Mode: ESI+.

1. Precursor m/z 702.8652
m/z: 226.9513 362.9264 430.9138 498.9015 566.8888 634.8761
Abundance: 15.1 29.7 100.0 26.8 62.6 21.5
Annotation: Reads as salt cluster ion (C10H10O20Na11+). It comes off at 0.7 min.

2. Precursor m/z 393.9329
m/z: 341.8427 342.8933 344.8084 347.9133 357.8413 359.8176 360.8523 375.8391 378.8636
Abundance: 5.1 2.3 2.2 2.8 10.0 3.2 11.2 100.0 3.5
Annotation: Likely inorganic or metal-containing ion. It comes off at 1.1 min.

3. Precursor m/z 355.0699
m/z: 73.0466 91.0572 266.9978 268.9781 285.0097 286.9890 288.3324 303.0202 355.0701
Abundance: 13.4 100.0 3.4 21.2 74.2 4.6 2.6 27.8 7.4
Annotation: Likely siloxane background ion. It comes off at 2.1 min.

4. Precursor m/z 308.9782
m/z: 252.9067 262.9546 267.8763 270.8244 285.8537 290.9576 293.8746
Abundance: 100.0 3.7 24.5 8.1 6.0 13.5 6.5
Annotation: Likely inorganic or metal-containing ion. It comes off at 3.4 min.

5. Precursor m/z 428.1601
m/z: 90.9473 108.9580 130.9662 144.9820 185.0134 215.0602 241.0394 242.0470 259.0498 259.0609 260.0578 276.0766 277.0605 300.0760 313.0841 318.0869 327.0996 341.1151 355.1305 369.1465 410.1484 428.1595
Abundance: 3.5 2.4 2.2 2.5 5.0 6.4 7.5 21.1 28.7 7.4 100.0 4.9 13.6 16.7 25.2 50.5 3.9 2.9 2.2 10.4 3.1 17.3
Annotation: Candidate ion formulas, none certain: C25H22N3O4+ 0.85. If right, neutral C25H21N3O4, [M+H]+. Assuming C25H22N3O4+: main product ions: 318.0869 C18H12N3O3+, 300.0760 C18H10N3O2+, 277.0605 C16H9N2O3+, 276.0766 C16H10N3O2+. It comes off at 3.9 min.

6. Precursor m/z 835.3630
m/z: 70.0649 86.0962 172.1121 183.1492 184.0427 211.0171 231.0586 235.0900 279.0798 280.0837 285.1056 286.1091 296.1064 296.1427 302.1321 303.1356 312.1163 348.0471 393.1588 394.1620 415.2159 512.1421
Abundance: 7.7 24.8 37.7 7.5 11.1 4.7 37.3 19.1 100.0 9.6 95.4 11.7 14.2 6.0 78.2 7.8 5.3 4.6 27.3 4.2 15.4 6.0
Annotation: Low-mass fragments fit 172.1121 C12H14N+, 86.0962 C5H12N+, 70.0649 C4H8N+. It comes off at 5.8 min.

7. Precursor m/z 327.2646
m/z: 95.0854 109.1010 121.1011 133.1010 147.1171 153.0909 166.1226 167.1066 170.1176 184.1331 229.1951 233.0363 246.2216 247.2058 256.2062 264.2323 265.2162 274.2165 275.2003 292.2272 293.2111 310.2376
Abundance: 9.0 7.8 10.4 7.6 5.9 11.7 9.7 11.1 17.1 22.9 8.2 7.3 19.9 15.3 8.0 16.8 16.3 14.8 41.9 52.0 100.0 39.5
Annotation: The ion is C18H35N2O3+. It comes off at 5.9 min.
Peaks:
- 95.0854 C7H11+
- 109.1010 C8H13+
- 121.1011 C9H13+
- 133.1010 C10H13+
- 147.1171 C11H15+
- 153.0909 C9H13O2+
- 166.1226 C10H16NO+
- 167.1066 C10H15O2+
- 170.1176 C9H16NO2+
- 184.1331 C10H18NO2+
- 229.1951 C17H25+ (loss of CH10N2O3)
- 246.2216 C17H28N+ (loss of CH7NO3)
- 247.2058 C17H27O+ (loss of CH8N2O2)
- 256.2062 C18H26N+ (loss of H9NO3)
- 264.2323 C17H30NO+ (loss of CH5NO2)
- 265.2162 C17H29O2+ (loss of CH6N2O)
- 274.2165 C18H28NO+ (loss of 2 H2O + NH3)
- 292.2272 C18H30NO2+ (loss of H2O + NH3)
- 310.2376 C18H32NO3+ (loss of NH3)

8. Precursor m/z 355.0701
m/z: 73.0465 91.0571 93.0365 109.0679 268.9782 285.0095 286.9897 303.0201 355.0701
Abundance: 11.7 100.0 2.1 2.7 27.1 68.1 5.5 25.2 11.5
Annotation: Likely siloxane background ion. It comes off at 6.0 min.

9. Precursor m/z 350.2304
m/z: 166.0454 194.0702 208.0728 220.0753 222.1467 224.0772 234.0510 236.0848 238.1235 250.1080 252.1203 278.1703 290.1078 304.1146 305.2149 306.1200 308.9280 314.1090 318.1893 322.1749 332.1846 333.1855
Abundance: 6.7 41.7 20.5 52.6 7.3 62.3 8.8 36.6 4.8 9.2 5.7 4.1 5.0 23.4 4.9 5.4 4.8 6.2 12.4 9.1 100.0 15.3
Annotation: Tentative composition C18H33NNaO4+. This scan alone may not settle the call. Some main peaks are unassigned, so the spectrum may be mixed. It comes off at 6.1 min.

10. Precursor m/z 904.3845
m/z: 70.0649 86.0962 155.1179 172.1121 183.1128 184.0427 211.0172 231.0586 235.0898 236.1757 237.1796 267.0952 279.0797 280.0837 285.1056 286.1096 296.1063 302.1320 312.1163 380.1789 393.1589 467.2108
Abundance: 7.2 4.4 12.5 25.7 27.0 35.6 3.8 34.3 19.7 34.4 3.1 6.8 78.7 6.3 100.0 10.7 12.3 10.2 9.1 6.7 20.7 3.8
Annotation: Low-mass fragments fit 172.1121 C12H14N+, 155.1179 C8H15N2O+, 70.0649 C4H8N+. It comes off at 6.2 min.

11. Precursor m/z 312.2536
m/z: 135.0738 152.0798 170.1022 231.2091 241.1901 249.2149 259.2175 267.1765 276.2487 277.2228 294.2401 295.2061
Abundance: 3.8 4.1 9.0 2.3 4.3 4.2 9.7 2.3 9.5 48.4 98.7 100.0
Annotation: Tentative composition C18H34NO3+. Another ion of the same compound would help confirm this. Some main peaks are unassigned, so the spectrum may be mixed. It comes off at 6.4 min.

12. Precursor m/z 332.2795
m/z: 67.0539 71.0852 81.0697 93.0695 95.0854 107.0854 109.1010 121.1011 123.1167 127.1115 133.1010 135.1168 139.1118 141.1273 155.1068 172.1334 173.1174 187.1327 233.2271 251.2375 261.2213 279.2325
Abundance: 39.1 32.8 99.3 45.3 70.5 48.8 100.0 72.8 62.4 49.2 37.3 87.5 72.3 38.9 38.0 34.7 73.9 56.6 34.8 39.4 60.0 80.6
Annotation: Tentative composition C18H38NO4+. It comes off at 6.6 min.
Peaks:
- 67.0539 C5H7+
- 71.0852 C5H11+
- 81.0697 C6H9+
- 93.0695 C7H9+
- 95.0854 C7H11+
- 107.0854 C8H11+
- 109.1010 C8H13+
- 121.1011 C9H13+
- 123.1167 C9H15+
- 127.1115 C8H15O+
- 133.1010 C10H13+
- 135.1168 C10H15+
- 139.1118 C9H15O+
- 141.1273 C9H17O+
- 155.1068 C9H15O2+
- 172.1334 C9H18NO2+
- 173.1174 C9H17O3+
- 187.1327 C10H19O3+
- 233.2271 C17H29+ (loss of CH9NO4)
- 251.2375 C17H31O+ (loss of CH7NO3)
- 261.2213 C18H29O+ (loss of H9NO3)
- 279.2325 C18H31O2+ (loss of 2 H2O + NH3)

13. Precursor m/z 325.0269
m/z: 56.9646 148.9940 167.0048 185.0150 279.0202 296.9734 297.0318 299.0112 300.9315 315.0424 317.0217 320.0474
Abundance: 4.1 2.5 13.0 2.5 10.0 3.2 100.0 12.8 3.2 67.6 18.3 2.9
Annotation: Reads as calcium adduct ion (CaC9H17O8S+). It comes off at 6.7 min.

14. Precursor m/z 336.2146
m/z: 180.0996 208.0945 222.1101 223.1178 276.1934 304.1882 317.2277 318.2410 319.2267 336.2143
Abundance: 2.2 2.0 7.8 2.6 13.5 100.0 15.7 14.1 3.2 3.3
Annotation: Neutral losses: CH4O to 304.1882, C2H4O2 to 276.1934. It comes off at 6.8 min.

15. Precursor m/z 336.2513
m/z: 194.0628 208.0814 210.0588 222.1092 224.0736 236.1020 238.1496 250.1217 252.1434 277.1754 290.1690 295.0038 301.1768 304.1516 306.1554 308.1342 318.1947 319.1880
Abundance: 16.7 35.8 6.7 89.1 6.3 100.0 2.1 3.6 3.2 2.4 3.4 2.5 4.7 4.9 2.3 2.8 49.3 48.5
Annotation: Tentative composition C18H35NNaO3+. This scan alone may not settle the call. Some main peaks are unassigned, so the spectrum may be mixed. It comes off at 7.3 min.

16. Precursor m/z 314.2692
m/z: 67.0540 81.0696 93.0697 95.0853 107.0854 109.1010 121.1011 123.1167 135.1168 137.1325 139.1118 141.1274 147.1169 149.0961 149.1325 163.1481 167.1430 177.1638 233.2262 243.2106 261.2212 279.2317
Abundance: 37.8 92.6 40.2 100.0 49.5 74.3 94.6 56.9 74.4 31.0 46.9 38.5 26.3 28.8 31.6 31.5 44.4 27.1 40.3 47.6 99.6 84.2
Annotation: Ion C18H36NO3+, likely [M+NH4]+ of C18H32O3; structure open. It comes off at 7.5 min.
Peaks:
- 67.0540 C5H7+
- 81.0696 C6H9+
- 93.0697 C7H9+
- 95.0853 C7H11+
- 107.0854 C8H11+
- 109.1010 C8H13+
- 121.1011 C9H13+
- 123.1167 C9H15+
- 135.1168 C10H15+
- 137.1325 C10H17+
- 139.1118 C9H15O+
- 141.1274 C9H17O+
- 147.1169 C11H15+
- 149.0961 C10H13O+
- 149.1325 C11H17+
- 163.1481 C12H19+
- 167.1430 C11H19O+
- 233.2262 C17H29+ (loss of CH7NO3)
- 243.2106 C18H27+ (loss of H9NO3)
- 261.2212 C18H29O+ (loss of 2 H2O + NH3)
- 279.2317 C18H31O2+ (loss of H2O + NH3)

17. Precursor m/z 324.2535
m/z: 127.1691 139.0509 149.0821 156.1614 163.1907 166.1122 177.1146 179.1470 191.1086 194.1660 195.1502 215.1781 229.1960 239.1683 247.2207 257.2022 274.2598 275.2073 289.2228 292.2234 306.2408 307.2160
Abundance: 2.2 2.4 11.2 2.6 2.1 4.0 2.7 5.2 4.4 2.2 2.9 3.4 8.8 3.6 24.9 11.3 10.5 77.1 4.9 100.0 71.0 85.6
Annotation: Tentative composition C19H34NO3+. Some main peaks are unassigned, so the spectrum may be mixed. It comes off at 7.6 min.

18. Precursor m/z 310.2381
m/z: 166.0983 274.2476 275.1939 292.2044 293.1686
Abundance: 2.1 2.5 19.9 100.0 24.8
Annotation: The ion is C18H32NO3+. This scan alone may not settle the call. It comes off at 7.7 min.

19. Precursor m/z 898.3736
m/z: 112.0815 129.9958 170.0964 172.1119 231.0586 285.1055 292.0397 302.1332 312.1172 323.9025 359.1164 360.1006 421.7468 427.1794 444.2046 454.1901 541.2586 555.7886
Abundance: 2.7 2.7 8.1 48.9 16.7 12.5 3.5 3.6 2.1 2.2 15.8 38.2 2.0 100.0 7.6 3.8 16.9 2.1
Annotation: Low-mass fragments fit 172.1119 C12H14N+, 170.0964 C12H12N+. It comes off at 8.1 min.

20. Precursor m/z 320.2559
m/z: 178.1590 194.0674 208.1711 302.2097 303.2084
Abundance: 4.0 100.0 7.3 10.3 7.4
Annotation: The ion is C18H35NNaO2+. Another ion of the same compound would help confirm this. Some main peaks are unassigned, so the spectrum may be mixed. It comes off at 8.3 min.

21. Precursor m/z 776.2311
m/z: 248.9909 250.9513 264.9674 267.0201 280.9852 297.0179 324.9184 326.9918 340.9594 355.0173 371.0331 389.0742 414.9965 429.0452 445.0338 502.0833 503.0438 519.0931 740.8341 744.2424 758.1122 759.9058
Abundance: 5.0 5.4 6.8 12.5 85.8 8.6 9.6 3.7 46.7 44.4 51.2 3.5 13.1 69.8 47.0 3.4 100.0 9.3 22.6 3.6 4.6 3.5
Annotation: Likely siloxane background ion. This scan alone may not settle the call. It comes off at 9.0 min.

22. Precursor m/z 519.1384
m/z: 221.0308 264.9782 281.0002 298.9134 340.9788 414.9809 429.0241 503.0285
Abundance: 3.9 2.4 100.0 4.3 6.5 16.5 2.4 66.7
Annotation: Likely siloxane background ion. This scan alone may not settle the call. It comes off at 9.1 min.

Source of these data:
Source: Cyanobacteria
Acquired on: LTQ Orbitrap Elite
Preparation in this study: LTQ Orbitrap Elite, high-resolution Orbitrap readout; targeted and DDA MS2 and MS3 with HCD and CID fragmentation.
Sample: run type: standard; method: MS2 CID and HCD; material: toronamide
Title: Toronamide high-resolution MS2 and MS3
Tags: Toronamide, MS3, Fragmentation Trees
